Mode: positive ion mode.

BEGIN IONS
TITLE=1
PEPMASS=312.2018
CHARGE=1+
59.049 103 C3H7O+
87.044 999 C4H7O2+
89.059 913 C4H9O2+
103.075 105 C5H11O2+
131.070 355 C6H11O3+ loss of C7H19NO4
133.086 546 C6H13O3+ loss of C7H17NO4
175.096 303
209.138 93 C9H21O5+ loss of C4H9NO2
295.175 92 C13H27O7+ loss of NH3
312.201 418 precursor
END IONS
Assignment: Ion C13H30NO7+, likely [M+NH4]+ of C13H26O7; structure open. Estimated probability 0.80. Retention time: 3.7 min.
Possible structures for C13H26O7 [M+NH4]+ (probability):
- COCCOCCOCCOCCOCCC(=O)OC 0.29
- OCCOCCOCCOCCOCCOCC1CO1 0.04
- COCCOCCOCCOCCOCCOCC=O 0.04
- not listed 0.63

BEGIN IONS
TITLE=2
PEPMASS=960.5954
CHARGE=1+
131.070 94 C6H11O3+
133.086 999 C6H13O3+
175.096 63 C8H15O4+
177.112 426 C8H17O4+
221.138 97 C10H21O5+
274.338 56
548.989 51
812.429 51
943.568 377 C42H87O22+ loss of NH3
960.595 560 precursor
END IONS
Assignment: Ion C42H90NO22+, likely [M+NH4]+ of C42H86O22; structure open. Estimated probability 0.84. Retention time: 5.0 min.
Possible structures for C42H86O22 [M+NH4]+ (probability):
- OCCOCCOCCOCCOCCOCCOCCOCCOCCOCCOCCOCCOCCOCCOCCOCCOCCOCCOCCOCCOCCO 0.46
- not listed 0.54

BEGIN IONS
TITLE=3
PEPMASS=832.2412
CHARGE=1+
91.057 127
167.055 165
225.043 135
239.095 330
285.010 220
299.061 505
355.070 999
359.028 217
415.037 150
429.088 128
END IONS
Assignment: Likely siloxane background ion. Estimated probability 0.95. Retention time: 4.1 min.

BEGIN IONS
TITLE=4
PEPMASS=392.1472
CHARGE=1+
203.070 12 C12H11O3+ loss of C9H12NNaO2
268.133 39 C17H18NO2+ loss of C4H5NaO3
290.115 61 C17H17NNaO2+ loss of C4H6O3
310.143 194 C19H20NO3+ loss of C2H3NaO2
332.125 103 C19H19NNaO3+ loss of C2H4O2
392.146 999 precursor
END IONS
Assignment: [M+Na]+ of C21H23NO5, probably Diacetylmorphine (Heroin), CC(=O)Oc1ccc2c3c1OC1C(OC(C)=O)C=CC4C(C2)N(C)CCC341. Likely class: Morphinans. Estimated probability 0.81. Retention time: 4.1 min.
Possible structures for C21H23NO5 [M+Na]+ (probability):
- Diacetylmorphine (Heroin), CC(=O)Oc1ccc2c3c1OC1C(OC(C)=O)C=CC4C(C2)N(C)CCC341 0.81
- CC(=O)OC12CCC(=O)C3Oc4c(C)ccc5c4C31CCN(C(C)=O)C2C5 0.06
- COc1ccc2c3c1OC1C(OC(C)=O)=CCC4C(C2)N(C(C)=O)CCC314 0.03
- not listed 0.10

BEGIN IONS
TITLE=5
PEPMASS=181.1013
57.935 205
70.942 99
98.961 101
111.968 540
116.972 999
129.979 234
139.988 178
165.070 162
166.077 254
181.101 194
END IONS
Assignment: Ion formula C14H13+; adduct and structure open. Another ion of the same compound would help confirm this. Much of the strong signal is not assigned to this ion. Retention time: 4.0 min.

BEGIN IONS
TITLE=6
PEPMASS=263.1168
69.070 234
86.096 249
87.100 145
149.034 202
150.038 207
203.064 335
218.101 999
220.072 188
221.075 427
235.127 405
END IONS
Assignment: By mass alone: 86.096 C5H12N+, 69.070 C5H9+. Often a marker: 86.096 (leucine or isoleucine immonium); isomers are possible. No confident formula. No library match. Retention time: 3.8 min.

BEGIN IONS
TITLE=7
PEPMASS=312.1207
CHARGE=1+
59.049 132 C3H7O+
87.044 999 C4H7O2+
89.059 923
103.075 78 C5H11O2+
131.070 472 C6H11O3+ loss of C10H8NNaO
133.086 458
168.102 143 C9H14NO2+ loss of C7H5NaO2
175.096 245 C8H15O4+ loss of C8H4NNa
190.083 159 C9H13NNaO2+ loss of C7H6O2
312.122 84 precursor
END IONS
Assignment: [M+Na]+ of C16H19NO4; best candidate, uncertain: Benzoylecgonine, CN1C2CCC1C(C(=O)O)C(OC(=O)c1ccccc1)C2. Likely class: Benzene and substituted derivatives. Another ion of the same compound would help confirm this. Estimated probability 0.67. Retention time: 3.7 min.

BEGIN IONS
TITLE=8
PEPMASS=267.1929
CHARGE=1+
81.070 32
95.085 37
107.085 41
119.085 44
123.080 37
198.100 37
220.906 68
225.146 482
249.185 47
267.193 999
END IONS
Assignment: Losses from the precursor: C3H6 to 225.146. Ranked ion formulas (unconfirmed): C14H28NaO3+ (score 0.11, explains 67%). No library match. Retention time: 4.8 min.

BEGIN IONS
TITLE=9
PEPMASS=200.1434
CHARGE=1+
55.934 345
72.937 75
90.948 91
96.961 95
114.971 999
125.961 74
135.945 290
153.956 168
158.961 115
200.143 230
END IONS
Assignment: Likely inorganic or metal-containing ion. Estimated probability 0.80. Retention time: 4.7 min.

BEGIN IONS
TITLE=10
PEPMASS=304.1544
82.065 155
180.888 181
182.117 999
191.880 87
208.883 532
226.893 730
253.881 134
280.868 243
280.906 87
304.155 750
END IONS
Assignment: [M+H]+ of C17H21NO4; best candidate, uncertain: Cocaine, COC(=O)C1C(OC(=O)c2ccccc2)CC2CCC1N2C. Retention time: 4.9 min.

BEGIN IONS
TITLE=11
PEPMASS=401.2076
74.060 92 C3H8NO+
84.910 35
117.068 33
119.932 35
135.080 88 C9H11O+
161.096 71 C11H13O+
173.096 182 C12H13O+
234.112 399 C13H16NO3+ loss of C9H13NO2
366.906 31
401.207 999 precursor
END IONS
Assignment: Ion C22H29N2O5+, likely [M+H]+ of C22H28N2O5; structure open. Estimated probability 0.84. Retention time: 5.3 min.
Possible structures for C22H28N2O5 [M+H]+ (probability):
- CC(Cc1ccc(OCC2CNC(=O)O2)cc1)NCC(O)COc1ccccc1 (in silico) 0.20
- not listed 0.80

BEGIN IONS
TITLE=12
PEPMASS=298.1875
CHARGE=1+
86.035 77
126.066 121 C5H8N3O+ loss of C8H16N2O2
168.088 999 C6H10N5O+ loss of C7H14O2
224.150 396 C10H18N5O+ loss of C3H6O2
298.187 524 precursor
END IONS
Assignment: Ion C13H24N5O3+, likely [M+H]+ of C13H23N5O3; structure open. Estimated probability 0.83. Retention time: 4.4 min.

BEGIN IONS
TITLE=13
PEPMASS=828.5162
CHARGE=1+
89.060 782 C4H9O2+
131.070 86 C6H11O3+
133.086 999 C6H13O3+
175.096 86 C8H15O4+
177.112 402 C8H17O4+
221.138 94 C10H21O5+
283.175 51 C12H27O7+
353.218 46
811.489 449 C36H75O19+ loss of NH3
828.516 528 precursor
END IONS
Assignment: [M+NH4]+ of C36H74O19; best candidate, uncertain: OCCOCCOCCOCCOCCOCCOCCOCCOCCOCCOCCOCCOCCOCCOCCOCCOCCOCCO. Likely class: Organooxygen compounds. Estimated probability 0.63. Retention time: 4.7 min.
Possible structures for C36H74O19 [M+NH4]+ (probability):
- OCCOCCOCCOCCOCCOCCOCCOCCOCCOCCOCCOCCOCCOCCOCCOCCOCCOCCO 0.63
- not listed 0.37

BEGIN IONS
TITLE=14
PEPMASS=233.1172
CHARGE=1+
74.024 442
105.070 396 C8H9+ loss of C6H8O3
113.059 983 C6H9O2+ loss of C8H8O
121.065 519 C8H9O+ loss of C6H8O2
137.059 583 C8H9O2+ loss of C6H8O
149.060 518 C9H9O2+ loss of C5H8O
163.075 999 C10H11O2+ loss of C4H6O
177.054 543 C10H9O3+ loss of C4H8
189.881 920
194.081 694
END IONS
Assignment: Best ion formula, uncertain: C14H17O3+. Estimated probability 0.83. Retention time: 4.6 min.

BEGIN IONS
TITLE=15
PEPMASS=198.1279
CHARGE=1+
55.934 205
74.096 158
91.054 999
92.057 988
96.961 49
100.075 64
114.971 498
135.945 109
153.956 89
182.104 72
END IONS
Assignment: Ion formula C14H16N+; adduct and structure open. Much of the strong signal is not assigned to this ion. Retention time: 4.0 min.

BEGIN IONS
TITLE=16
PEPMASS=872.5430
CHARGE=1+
131.070 89 C6H11O3+
133.086 999 C6H13O3+
175.096 87 C8H15O4+
177.112 404 C8H17O4+
221.138 100 C10H21O5+
283.175 45 C12H27O7+
855.514 416 C38H79O20+ loss of NH3
872.541 509 precursor
END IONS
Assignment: [M+NH4]+ of C38H78O20; best candidate, uncertain: OCCOCCOCCOCCOCCOCCOCCOCCOCCOCCOCCOCCOCCOCCOCCOCCOCCOCCOCCO. Likely class: Organooxygen compounds. Estimated probability 0.62. Retention time: 4.8 min.
Possible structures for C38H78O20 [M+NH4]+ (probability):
- OCCOCCOCCOCCOCCOCCOCCOCCOCCOCCOCCOCCOCCOCCOCCOCCOCCOCCOCCO 0.62
- not listed 0.38

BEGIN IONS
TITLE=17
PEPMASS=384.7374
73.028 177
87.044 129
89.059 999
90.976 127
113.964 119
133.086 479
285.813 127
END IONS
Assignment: By mass alone: 133.086 C6H13O3+, 89.059 C4H9O2+, 87.044 C4H7O2+, 73.028 C3H5O2+. Often a marker: 133.086 (polyethylene glycol unit), 89.059 (polyethylene glycol unit); isomers are possible. No confident formula. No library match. Retention time: 4.6 min.

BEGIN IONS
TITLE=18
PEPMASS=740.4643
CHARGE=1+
87.044 140 C4H7O2+
89.060 844 C4H9O2+
131.070 75 C6H11O3+
133.086 999 C6H13O3+
175.096 75 C8H15O4+
177.112 387 C8H17O4+
221.138 92 C10H21O5+
283.175 41 C12H27O7+
723.437 496 C32H67O17+ loss of NH3
740.463 392 precursor
END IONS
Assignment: [M+NH4]+ of C32H66O17; best candidate, uncertain: HO-PEG16-OH, OCCOCCOCCOCCOCCOCCOCCOCCOCCOCCOCCOCCOCCOCCOCCOCCO. Likely class: Organooxygen compounds. Estimated probability 0.68. Retention time: 4.5 min.
Possible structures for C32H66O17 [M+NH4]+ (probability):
- HO-PEG16-OH, OCCOCCOCCOCCOCCOCCOCCOCCOCCOCCOCCOCCOCCOCCOCCOCCO 0.68
- not listed 0.32

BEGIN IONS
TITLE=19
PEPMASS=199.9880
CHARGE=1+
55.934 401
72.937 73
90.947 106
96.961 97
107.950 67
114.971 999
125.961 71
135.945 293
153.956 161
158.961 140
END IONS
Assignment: Likely inorganic or metal-containing ion. Estimated probability 0.80. Retention time: 3.8 min.

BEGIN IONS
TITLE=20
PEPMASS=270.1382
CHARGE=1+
158.049 38
196.065 199 C7H10N5S+ loss of C4H10O
214.075 638 C7H12N5OS+ loss of C4H8
270.138 999 precursor
END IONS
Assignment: Ion C11H20N5OS+, likely [M+H]+ of C11H19N5OS; structure open. Estimated probability 0.86. Retention time: 3.9 min.

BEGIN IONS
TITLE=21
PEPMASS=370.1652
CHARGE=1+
81.973 16
183.851 23
211.075 29 C14H11O2+ loss of C7H13NO3
260.040 18
268.133 84 C17H18NO2+ loss of C4H6O3
280.813 90
310.144 76 C19H20NO3+ loss of C2H4O2
328.154 106 C19H22NO4+ loss of C2H2O
347.818 24
370.165 999 precursor
END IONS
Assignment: [M+H]+ of C21H23NO5; best candidate, uncertain: Diacetylmorphine (Heroin), CC(=O)Oc1ccc2c3c1OC1C(OC(C)=O)C=CC4C(C2)N(C)CCC341. Likely class: Morphinans. Estimated probability 0.63. Retention time: 4.2 min.
Possible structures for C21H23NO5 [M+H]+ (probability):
- Diacetylmorphine (Heroin), CC(=O)Oc1ccc2c3c1OC1C(OC(C)=O)C=CC4C(C2)N(C)CCC341 0.63
- CC(=O)Oc1ccc2c3c1OC1(C(C)=O)C(O)C=CC4C(C2)N(C)CCC341 0.07
- COc1ccc2c3c1OC1C(OC(C)=O)C=CC4C(C2)N(C(C)=O)CCC341 0.04
- not listed 0.26

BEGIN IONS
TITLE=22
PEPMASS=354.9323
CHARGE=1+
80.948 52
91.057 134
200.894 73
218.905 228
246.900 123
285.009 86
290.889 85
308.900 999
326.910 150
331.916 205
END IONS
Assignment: Likely inorganic or metal-containing ion. Estimated probability 0.80. Retention time: 4.0 min.

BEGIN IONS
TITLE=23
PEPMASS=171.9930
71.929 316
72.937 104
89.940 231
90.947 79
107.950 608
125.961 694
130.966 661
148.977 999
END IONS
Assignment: Likely inorganic or metal-containing ion. Estimated probability 0.80. Retention time: 4.7 min.

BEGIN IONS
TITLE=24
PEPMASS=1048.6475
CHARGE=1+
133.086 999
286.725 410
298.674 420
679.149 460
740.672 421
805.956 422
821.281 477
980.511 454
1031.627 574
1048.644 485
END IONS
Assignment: By mass alone: 133.086 C6H13O3+. Often a marker: 133.086 (polyethylene glycol unit); isomers are possible. No confident formula. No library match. Retention time: 5.1 min.

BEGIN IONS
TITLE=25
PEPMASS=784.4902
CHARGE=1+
87.044 167 C4H7O2+
89.059 798 C4H9O2+ from *CCOCCO
131.070 83 C6H11O3+
133.086 999 C6H13O3+ from *CCOCCOCCO
175.096 65 C8H15O4+
177.112 379 C8H17O4+ from *CCOCCOCCOCCO
221.138 92 C10H21O5+ from *CCOCCOCCOCCOCCO
283.175 56 C12H27O7+ from *OCCOCCOCCOCCOCCOCCO
767.462 480 C34H71O18+ loss of NH3
784.489 474 precursor
END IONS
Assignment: [M+NH4]+ of C34H70O18, probably HO-PEG17-OH, OCCOCCOCCOCCOCCOCCOCCOCCOCCOCCOCCOCCOCCOCCOCCOCCOCCO. Likely class: Organooxygen compounds. Estimated probability 0.84. Retention time: 4.6 min.
Possible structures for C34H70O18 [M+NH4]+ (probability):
- HO-PEG17-OH, OCCOCCOCCOCCOCCOCCOCCOCCOCCOCCOCCOCCOCCOCCOCCOCCOCCO 0.84
- not listed 0.16

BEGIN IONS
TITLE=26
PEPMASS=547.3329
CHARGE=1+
87.044 89 C4H7O2+
89.059 999 C4H9O2+ from *CCOCCO
133.086 730 C6H13O3+ from *CCOCCOCCO
177.112 237 C8H17O4+ from *CCOCCOCCOCCO
221.138 40 C10H21O5+ from *CCOCCOCCOCCOCCO
547.332 107 precursor
END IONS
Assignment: [M+H]+ of C24H50O13, probably dodecaethylene glycol, OCCOCCOCCOCCOCCOCCOCCOCCOCCOCCOCCOCCO. Likely class: Organooxygen compounds. Estimated probability 0.83. Retention time: 4.0 min.
Possible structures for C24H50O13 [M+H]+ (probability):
- dodecaethylene glycol, OCCOCCOCCOCCOCCOCCOCCOCCOCCOCCOCCOCCO 0.83
- not listed 0.17

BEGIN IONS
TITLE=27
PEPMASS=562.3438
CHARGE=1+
80.948 103
87.044 999 C4H7O2+
89.059 218 C4H9O2+
90.976 118
133.086 186 C6H13O3+
304.131 73
318.919 74
394.723 72
545.317 164 C24H49O13+ loss of NH3
557.454 69
END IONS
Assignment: Best ion formula, uncertain: C24H52NO13+. Estimated probability 0.81. Retention time: 4.7 min.

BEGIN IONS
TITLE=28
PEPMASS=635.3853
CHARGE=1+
87.044 126 C4H7O2+
89.059 999 C4H9O2+ from *CCOCCO
131.070 52 C6H11O3+
133.086 777 C6H13O3+ from *CCOCCOCCO
177.112 226 C8H17O4+ from *CCOCCOCCOCCO
635.384 83 precursor
END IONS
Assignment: [M+H]+ of C28H58O15, probably HO-PEG14-OH, OCCOCCOCCOCCOCCOCCOCCOCCOCCOCCOCCOCCOCCOCCO. Likely class: Organooxygen compounds. Estimated probability 0.83. Retention time: 4.3 min.
Possible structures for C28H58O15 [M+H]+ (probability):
- HO-PEG14-OH, OCCOCCOCCOCCOCCOCCOCCOCCOCCOCCOCCOCCOCCOCCO 0.83
- not listed 0.17

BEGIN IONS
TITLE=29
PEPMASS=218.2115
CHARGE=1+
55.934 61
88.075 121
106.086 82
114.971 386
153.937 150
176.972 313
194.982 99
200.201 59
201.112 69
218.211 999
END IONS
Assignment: Ion formula C12H28NO2+; adduct and structure open. Retention time: 4.8 min.

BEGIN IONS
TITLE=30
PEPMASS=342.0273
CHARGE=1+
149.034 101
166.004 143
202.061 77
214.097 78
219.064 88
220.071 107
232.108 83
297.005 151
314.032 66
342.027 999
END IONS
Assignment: Best ion formula, uncertain: C13H15BrN3O3+. The selected precursor is its M+2 isotope peak. Estimated probability 0.64. Retention time: 5.1 min.

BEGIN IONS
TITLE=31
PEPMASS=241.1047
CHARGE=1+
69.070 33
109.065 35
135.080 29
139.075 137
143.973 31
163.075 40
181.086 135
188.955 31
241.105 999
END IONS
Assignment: By mass alone: 135.080 C9H11O+, 69.070 C5H9+. Ranked ion formulas (unconfirmed): C10H18NaO5+ (score 0.21, explains 81%). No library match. Retention time: 4.5 min.

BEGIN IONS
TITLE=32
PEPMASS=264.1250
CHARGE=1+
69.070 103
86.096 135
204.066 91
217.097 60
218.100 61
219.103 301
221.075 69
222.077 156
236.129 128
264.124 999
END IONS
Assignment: Ion C14H18NO4+, likely [M+H]+ of C14H17NO4; structure open. Retention time: 3.8 min.

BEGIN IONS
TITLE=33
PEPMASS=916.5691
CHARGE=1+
117.091 49 C6H13O2+
131.070 73 C6H11O3+
133.086 999 C6H13O3+
175.096 128 C8H15O4+
177.112 460 C8H17O4+
219.123 56 C10H19O5+
221.138 88 C10H21O5+
441.268 51 C20H41O10+
899.542 498 C40H83O21+ loss of NH3
916.569 632 precursor
END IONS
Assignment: Ion C40H86NO21+, likely [M+NH4]+ of C40H82O21; structure open. Estimated probability 0.70. Retention time: 4.9 min.
Possible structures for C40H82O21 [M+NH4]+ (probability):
- OCCOCCOCCOCCOCCOCCOCCOCCOCCOCCOCCOCCOCCOCCOCCOCCOCCOCCOCCOCCO 0.46
- not listed 0.54

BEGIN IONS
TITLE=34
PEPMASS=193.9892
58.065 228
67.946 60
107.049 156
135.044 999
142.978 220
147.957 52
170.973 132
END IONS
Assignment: Reads as calcium adduct ion (CaC4H9NO3Cl+). Estimated probability 0.58. Retention time: 4.0 min.

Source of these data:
MS platform: Orbitrap Fusion Lumos
Run type: blank
Method: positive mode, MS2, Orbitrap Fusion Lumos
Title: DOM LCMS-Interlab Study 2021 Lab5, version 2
